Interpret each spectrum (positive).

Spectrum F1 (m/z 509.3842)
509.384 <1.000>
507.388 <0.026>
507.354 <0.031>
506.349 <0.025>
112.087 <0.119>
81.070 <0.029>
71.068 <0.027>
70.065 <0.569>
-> Low-mass fragments fit 81.070 C6H9+, 70.065 C4H8N+. Retention 765 s.

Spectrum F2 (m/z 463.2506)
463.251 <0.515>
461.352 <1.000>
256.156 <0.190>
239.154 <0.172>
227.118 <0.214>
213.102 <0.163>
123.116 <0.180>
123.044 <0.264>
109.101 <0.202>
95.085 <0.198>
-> Likely formula C26H38O5S ([M+H]+, ion C26H39O5S+). Retention 765 s.

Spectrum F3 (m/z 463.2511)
463.251 <1.000> (C26H39O5S+ (precursor))
461.352 <0.900>
227.117 <0.287>
217.016 <0.339> (C8H9O5S+)
123.116 <0.302> (C9H15+)
123.044 <0.660> (C7H7O2+)
109.101 <0.520> (C8H13+)
107.085 <0.278> (C8H11+)
95.085 <0.550> (C7H11+)
81.070 <0.278> (C6H9+)
-> Likely formula C26H38O5S ([M+H]+, ion C26H39O5S+). Retention 774 s.

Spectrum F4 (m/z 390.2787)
390.278 <1.000> (C27H36NO+ (precursor))
322.217 <0.042> (C22H28NO+)
198.090 <0.037> (C13H12NO+)
186.088 <0.105>
185.083 <0.645>
184.075 <0.086> (C12H10NO+)
172.075 <0.047> (C11H10NO+)
159.066 <0.041>
-> Best ion formula, uncertain: C27H36NO+. Retention 774 s.

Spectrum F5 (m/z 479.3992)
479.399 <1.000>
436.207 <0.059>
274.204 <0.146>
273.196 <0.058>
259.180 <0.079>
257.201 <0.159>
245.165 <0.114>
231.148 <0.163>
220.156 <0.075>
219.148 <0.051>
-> Tentative formulas, best first: C32H51N2O+ (81% of fragment height). Retention 786 s.

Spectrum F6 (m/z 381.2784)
381.278 <1.000> (C26H37O2+ (precursor))
229.121 <0.194> (C15H17O2+)
227.106 <0.271> (C15H15O2+)
163.075 <0.226> (C10H11O2+)
161.059 <0.251> (C10H9O2+)
123.044 <0.562> (C7H7O2+)
122.060 <0.628>
109.101 <0.233> (C8H13+)
95.085 <0.293> (C7H11+)
81.069 <0.239> (C6H9+)
-> The ion is C26H37O2+. Retention 787 s.

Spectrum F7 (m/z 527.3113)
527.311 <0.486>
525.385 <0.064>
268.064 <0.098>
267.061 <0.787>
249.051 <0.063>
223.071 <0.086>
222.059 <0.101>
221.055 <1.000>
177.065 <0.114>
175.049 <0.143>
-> Tentative formulas, best first: C30H43N2O6+ (90% of fragment height). Retention 787 s.

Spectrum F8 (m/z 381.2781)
381.279 <1.000> (C26H37O2+ (precursor))
229.122 <0.209> (C15H17O2+)
227.106 <0.203> (C15H15O2+)
163.075 <0.223> (C10H11O2+)
161.059 <0.264> (C10H9O2+)
123.044 <0.613> (C7H7O2+)
122.060 <0.728>
109.101 <0.267> (C8H13+)
95.085 <0.234> (C7H11+)
81.070 <0.306> (C6H9+)
-> The ion is C26H37O2+. Retention 789 s.

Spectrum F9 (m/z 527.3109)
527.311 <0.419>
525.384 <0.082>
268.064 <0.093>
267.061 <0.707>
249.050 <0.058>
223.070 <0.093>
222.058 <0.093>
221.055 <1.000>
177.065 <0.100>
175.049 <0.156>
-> Tentative formulas, best first: C30H43N2O6+ (88% of fragment height). Retention 789 s.

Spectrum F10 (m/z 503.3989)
503.400 <1.000> (C34H51N2O+ (precursor))
298.204 <0.140>
297.196 <0.034> (C19H25N2O+)
283.180 <0.091> (C18H23N2O+)
281.201 <0.123> (C19H25N2+)
269.165 <0.167> (C17H21N2O+)
255.149 <0.129> (C16H19N2O+)
244.157 <0.097>
243.149 <0.029> (C15H19N2O+)
242.142 <0.037>
-> Best ion formula, uncertain: C34H51N2O+. Retention 804 s.

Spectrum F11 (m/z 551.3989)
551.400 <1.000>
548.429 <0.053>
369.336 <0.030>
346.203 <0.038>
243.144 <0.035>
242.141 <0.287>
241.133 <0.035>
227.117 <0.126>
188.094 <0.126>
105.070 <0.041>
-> Tentative formulas, best first: C38H51N2O+ (81% of fragment height). Low-mass fragments fit 105.070 C8H9+. Retention 805 s.

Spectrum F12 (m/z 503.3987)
503.399 <1.000> (C34H51N2O+ (precursor))
299.208 <0.034>
298.204 <0.166>
297.196 <0.046> (C19H25N2O+)
283.180 <0.096> (C18H23N2O+)
281.201 <0.141> (C19H25N2+)
270.169 <0.044>
269.164 <0.210> (C17H21N2O+)
255.149 <0.151> (C16H19N2O+)
244.157 <0.100>
-> Best ion formula, uncertain: C34H51N2O+. Retention 808 s.

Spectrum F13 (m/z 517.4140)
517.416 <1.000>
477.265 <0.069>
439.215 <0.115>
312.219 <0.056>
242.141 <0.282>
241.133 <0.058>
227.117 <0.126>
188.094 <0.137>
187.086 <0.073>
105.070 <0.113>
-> Low-mass fragments fit 105.070 C8H9+. Retention 813 s.

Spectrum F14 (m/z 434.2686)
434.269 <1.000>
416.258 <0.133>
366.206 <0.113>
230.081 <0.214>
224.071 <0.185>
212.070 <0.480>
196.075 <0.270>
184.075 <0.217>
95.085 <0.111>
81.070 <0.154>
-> Tentative formulas, best first: C28H36NO3+ (96% of fragment height). If right, neutral C28H35NO3, [M+H]+. Assuming C28H36NO3+: peaks explained: 416.258 C28H34NO2+, 366.206 C23H28NO3+, 230.081 C13H12NO3+, 224.071 C14H10NO2+, 212.070 C13H10NO2+, 196.075 C13H10NO+, 184.075 C12H10NO+, 95.085 C7H11+, 81.070 C6H9+. Precursor loses H2O to 416.258, C5H8 to 366.206. Retention 822 s.

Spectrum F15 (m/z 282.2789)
282.279 <1.000> (C18H36NO+ (precursor))
265.252 <0.184> (C18H33O+)
247.242 <0.149> (C18H31+)
135.116 <0.055> (C10H15+)
100.076 <0.062> (C5H10NO+)
97.101 <0.115> (C7H13+)
97.065 <0.055> (C6H9O+)
95.085 <0.065> (C7H11+)
83.085 <0.077> (C6H11+)
69.070 <0.077> (C5H9+)
-> A weak lead: FA 18:1 amide, C18H35NO, [M+H]+. Retention 839 s.

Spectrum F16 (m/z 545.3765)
502.322 <0.082>
501.323 <0.320>
500.319 <1.000> (C30H46NO3S+)
480.348 <0.068>
436.321 <0.076>
178.086 <0.080> (C10H12NO2+)
176.070 <0.206> (C10H10NO2+)
105.037 <0.311> (C4H9OS+)
95.085 <0.074> (C7H11+)
81.070 <0.071> (C6H9+)
-> Best ion formula, uncertain: C32H53N2O3S+. Retention 859 s.

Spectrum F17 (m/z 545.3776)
502.322 <0.076>
501.323 <0.340>
500.319 <1.000> (C30H46NO3S+)
436.321 <0.065>
216.101 <0.043> (C13H14NO2+)
178.086 <0.079> (C10H12NO2+)
176.071 <0.175> (C10H10NO2+)
105.037 <0.286> (C4H9OS+)
95.086 <0.046> (C7H11+)
81.070 <0.065> (C6H9+)
-> Best ion formula, uncertain: C32H53N2O3S+. Retention 861 s.

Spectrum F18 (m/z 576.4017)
576.403 <0.231> (C30H59NO7P+ (precursor))
423.373 <0.050>
422.371 <0.291>
421.367 <1.000> (C27H49O3+)
156.042 <0.089> (C3H11NO4P+)
129.054 <0.130> (C6H9O3+)
119.085 <0.055> (C9H11+)
109.101 <0.081> (C8H13+)
95.085 <0.081> (C7H11+)
81.070 <0.054> (C6H9+)
-> Best ion formula, uncertain: C30H59NO7P+. Retention 867 s.

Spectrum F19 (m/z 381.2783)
381.279 <1.000> (C26H37O2+ (precursor))
379.264 <0.750>
175.075 <0.218> (C11H11O2+)
163.076 <0.202> (C10H11O2+)
161.060 <0.373> (C10H9O2+)
123.044 <0.565> (C7H7O2+)
122.060 <0.462>
109.101 <0.244> (C8H13+)
95.086 <0.233> (C7H11+)
81.070 <0.197> (C6H9+)
-> The ion is C26H37O2+. Retention 868 s.

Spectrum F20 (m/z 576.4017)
576.403 <0.253> (C30H59NO7P+ (precursor))
422.372 <0.309>
421.368 <1.000> (C27H49O3+)
156.042 <0.080> (C3H11NO4P+)
129.055 <0.116> (C6H9O3+)
119.086 <0.045> (C9H11+)
109.101 <0.076> (C8H13+)
97.101 <0.056> (C7H13+)
95.086 <0.083> (C7H11+)
81.070 <0.057> (C6H9+)
-> Best ion formula, uncertain: C30H59NO7P+. Retention 868 s.

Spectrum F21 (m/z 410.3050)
410.306 <0.668> (C27H40NO2+ (precursor))
151.039 <1.000>
150.055 <0.975> (C8H8NO2+)
149.132 <0.200> (C11H17+)
123.116 <0.252> (C9H15+)
122.060 <0.330> (C7H8NO+)
121.101 <0.208> (C9H13+)
109.101 <0.366> (C8H13+)
95.086 <0.404> (C7H11+)
81.070 <0.203> (C6H9+)
-> The ion is C27H40NO2+. Retention 874 s.

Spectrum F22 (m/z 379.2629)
163.075 <0.282> (C10H11O2+)
161.059 <0.741> (C10H9O2+)
149.132 <0.197> (C11H17+)
135.117 <0.217> (C10H15+)
123.044 <1.000> (C7H7O2+)
121.101 <0.203> (C9H13+)
109.101 <0.308> (C8H13+)
107.086 <0.219> (C8H11+)
95.086 <0.292> (C7H11+)
81.070 <0.208> (C6H9+)
-> Best ion formula, uncertain: C26H35O2+. Retention 878 s.

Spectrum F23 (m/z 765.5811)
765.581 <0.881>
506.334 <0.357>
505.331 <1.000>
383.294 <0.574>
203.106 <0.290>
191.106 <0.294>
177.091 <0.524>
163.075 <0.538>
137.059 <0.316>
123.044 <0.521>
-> Possibly a dimer of the ion at 383.294. Retention 881 s.

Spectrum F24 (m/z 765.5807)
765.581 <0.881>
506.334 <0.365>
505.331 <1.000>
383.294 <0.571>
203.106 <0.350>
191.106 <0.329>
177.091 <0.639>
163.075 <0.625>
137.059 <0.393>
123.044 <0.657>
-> Possibly a dimer of the ion at 383.294. Retention 883 s.

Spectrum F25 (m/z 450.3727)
450.373 <0.846> (C31H48NO+ (precursor))
258.184 <0.053> (C17H24NO+)
230.154 <0.148> (C15H20NO+)
192.138 <0.068> (C12H18NO+)
161.079 <0.134>
160.075 <1.000> (C10H10NO+)
81.070 <0.051> (C6H9+)
-> Best ion formula, uncertain: C31H48NO+. Retention 885 s.

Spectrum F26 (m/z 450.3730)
450.373 <0.662> (C31H48NO+ (precursor))
258.185 <0.048> (C17H24NO+)
230.154 <0.123> (C15H20NO+)
192.139 <0.070> (C12H18NO+)
191.106 <0.078>
161.079 <0.109>
160.076 <1.000> (C10H10NO+)
81.070 <0.049> (C6H9+)
-> Best ion formula, uncertain: C31H48NO+. Retention 886 s.

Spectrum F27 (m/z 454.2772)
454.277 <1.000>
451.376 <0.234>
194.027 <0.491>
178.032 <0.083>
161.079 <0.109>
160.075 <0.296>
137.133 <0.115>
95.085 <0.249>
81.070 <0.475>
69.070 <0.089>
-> Low-mass fragments fit 137.133 C10H17+, 95.085 C7H11+, 81.070 C6H9+, 69.070 C5H9+. Retention 895 s.

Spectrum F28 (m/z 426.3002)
426.300 <1.000> (C27H40NO3+ (precursor))
222.112 <0.081> (C12H16NO3+)
192.102 <0.050> (C11H14NO2+)
166.050 <0.197> (C8H8NO3+)
-> Likely formula C27H39NO3 ([M+H]+, ion C27H40NO3+). Retention 895 s.
Structure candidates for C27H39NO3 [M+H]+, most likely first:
- 0.13 CCCCCC=CCC=CCC=CCC=CCCCCc1cc(N)c(O)c(C(=O)O)c1
- 0.87 none of these

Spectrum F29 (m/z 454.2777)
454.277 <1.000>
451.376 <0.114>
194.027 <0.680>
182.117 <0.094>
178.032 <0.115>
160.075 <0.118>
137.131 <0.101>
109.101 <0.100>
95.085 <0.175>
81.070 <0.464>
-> Low-mass fragments fit 109.101 C8H13+, 95.085 C7H11+, 81.070 C6H9+. Retention 897 s.

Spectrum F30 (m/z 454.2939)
454.293 <0.896> (C21H45NO7P+ (precursor))
250.107 <0.275>
196.060 <0.528> (C9H10NO4+)
194.027 <0.198>
150.055 <1.000> (C8H8NO2+)
135.117 <0.246> (C10H15+)
109.101 <0.373> (C8H13+)
107.085 <0.210> (C8H11+)
95.085 <0.337> (C7H11+)
81.070 <0.362> (C6H9+)
-> Best ion formula, uncertain: C21H45NO7P+. This spectrum alone may not be enough to confirm it. Retention 907 s.

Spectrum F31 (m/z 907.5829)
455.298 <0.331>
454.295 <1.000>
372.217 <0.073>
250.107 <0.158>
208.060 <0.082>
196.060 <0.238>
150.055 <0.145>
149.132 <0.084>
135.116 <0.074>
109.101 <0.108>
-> Possibly a dimer of the ion at 454.295. Low-mass fragments fit 149.132 C11H17+, 135.116 C10H15+, 109.101 C8H13+. Retention 908 s.

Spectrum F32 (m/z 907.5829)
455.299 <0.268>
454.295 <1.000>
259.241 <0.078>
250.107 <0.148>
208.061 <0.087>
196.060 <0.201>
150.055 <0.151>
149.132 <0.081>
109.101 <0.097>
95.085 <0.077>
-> Possibly a dimer of the ion at 454.295. Low-mass fragments fit 149.132 C11H17+, 109.101 C8H13+, 95.085 C7H11+. Retention 909 s.

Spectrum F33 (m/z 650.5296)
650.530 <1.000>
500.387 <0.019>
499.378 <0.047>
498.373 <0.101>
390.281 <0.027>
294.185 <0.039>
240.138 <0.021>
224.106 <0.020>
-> Tentative formulas, best first: C46H68NO+ (100% of fragment height). Retention 923 s.

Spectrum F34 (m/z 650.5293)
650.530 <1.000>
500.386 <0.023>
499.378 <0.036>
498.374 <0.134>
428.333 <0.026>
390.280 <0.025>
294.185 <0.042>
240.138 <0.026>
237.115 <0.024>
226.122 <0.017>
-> Tentative formulas, best first: C46H68NO+ (100% of fragment height). Retention 924 s.

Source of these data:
Organism or sample type: Ircinia (sponge)
Method: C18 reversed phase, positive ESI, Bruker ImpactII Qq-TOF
Setting: Solomon Islands
Extract: dichloromethane-methanol (1:1)
Material: frozen sponge tissue
Project: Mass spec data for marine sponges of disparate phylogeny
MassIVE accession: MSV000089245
